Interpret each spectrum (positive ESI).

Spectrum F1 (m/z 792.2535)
162.0172	14
174.0934	10
177.0531	100	C10H9O3+
178.0539	11
199.0318	14
216.0729	8
233.0246	8
259.1119	50	C19H15O+
260.0940	7
406.1681	93	C17H28NO10+
407.1677	17	C21H27O8+
408.1802	6	C24H26NO5+
409.0735	51	C18H17O11+
410.0683	7
Interpretation: Tentative composition C33H46NO21+. (p = 0.59). RT = 1.7 min

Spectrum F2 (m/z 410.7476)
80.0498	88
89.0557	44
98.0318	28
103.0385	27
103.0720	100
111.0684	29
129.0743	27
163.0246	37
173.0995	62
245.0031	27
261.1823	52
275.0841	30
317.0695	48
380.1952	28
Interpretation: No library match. No formula scored well. By mass alone: 103.0385 C4H7O3+, 80.0498 C5H6N+. RT = 3.3 min

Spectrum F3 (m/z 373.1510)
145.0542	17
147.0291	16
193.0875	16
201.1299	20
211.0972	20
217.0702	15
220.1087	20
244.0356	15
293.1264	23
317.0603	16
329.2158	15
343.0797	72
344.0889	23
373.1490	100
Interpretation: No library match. No formula scored well. Mass differences fit C6H10O5 to 211.0972, C6H12O6 to 193.0875. RT = 4.7 min

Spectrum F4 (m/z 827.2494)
116.9833	6
143.0881	5
196.1379	6
257.2309	6
263.0489	6
264.0384	5
273.0059	5	C6H9O12+
410.1188	6
410.4908	5
425.1196	100
426.1195	14
427.1332	45
428.1512	18
441.1016	5
Interpretation: Tentative composition C39H43N2O18+. (p = 0.57). RT = 5.2 min

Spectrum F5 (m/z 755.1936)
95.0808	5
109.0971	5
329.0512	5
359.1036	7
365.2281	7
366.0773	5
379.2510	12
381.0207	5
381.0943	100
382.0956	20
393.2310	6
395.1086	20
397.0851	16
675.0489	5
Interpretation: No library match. Formula candidates: C35H35N2O17+ 0.08. RT = 5.7 min

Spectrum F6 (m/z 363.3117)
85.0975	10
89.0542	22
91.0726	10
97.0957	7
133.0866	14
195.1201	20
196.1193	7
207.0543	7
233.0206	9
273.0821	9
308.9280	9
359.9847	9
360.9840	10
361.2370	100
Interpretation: Tentative composition C20H43O5+. This ion alone may not settle the call. Much of the strong signal is not assigned to this ion. RT = 8.5 min

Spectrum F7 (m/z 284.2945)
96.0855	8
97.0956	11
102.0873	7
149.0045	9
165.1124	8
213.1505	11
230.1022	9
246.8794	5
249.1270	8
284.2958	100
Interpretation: Tentative composition C18H38NO+. RT = 10.3 min

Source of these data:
Organism or sample type: Citrus sinensis
Instrument: maXis 4G
Study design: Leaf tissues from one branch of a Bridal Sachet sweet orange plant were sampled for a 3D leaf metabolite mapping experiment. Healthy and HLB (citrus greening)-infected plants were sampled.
Material: leaf
Extract: ethanol (100%)
Data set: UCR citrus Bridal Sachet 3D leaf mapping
